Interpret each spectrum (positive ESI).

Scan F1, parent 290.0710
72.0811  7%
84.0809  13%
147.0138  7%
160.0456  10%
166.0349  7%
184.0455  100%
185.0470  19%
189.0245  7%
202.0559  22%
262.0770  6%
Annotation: Low-mass fragments fit 84.0809 C5H10N+, 72.0811 C4H10N+. RT = 0.3 min

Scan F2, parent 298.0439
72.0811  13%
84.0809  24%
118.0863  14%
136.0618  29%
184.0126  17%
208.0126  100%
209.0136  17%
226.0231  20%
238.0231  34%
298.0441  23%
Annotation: Neutral losses: C2H4O2 to 238.0231. Low-mass fragments fit 118.0863 C5H12NO2+, 84.0809 C5H10N+, 72.0811 C4H10N+. RT = 0.3 min

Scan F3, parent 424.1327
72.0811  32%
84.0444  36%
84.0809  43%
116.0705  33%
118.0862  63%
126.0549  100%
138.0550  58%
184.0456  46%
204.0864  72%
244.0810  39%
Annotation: Low-mass fragments fit 118.0862 C5H12NO2+, 116.0705 C5H10NO2+, 84.0809 C5H10N+, 84.0444 C4H6NO+, 72.0811 C4H10N+. RT = 0.3 min

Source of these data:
Species: Mus musculus
MS platform: Q Exactive
Preparation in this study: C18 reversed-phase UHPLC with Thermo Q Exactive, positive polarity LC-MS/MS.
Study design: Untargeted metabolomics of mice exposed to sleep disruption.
Strain: C57BL/6N
Treatment: sleep disruption (group not specified)
Method: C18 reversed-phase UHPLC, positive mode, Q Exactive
Project: ONR MouseStudy
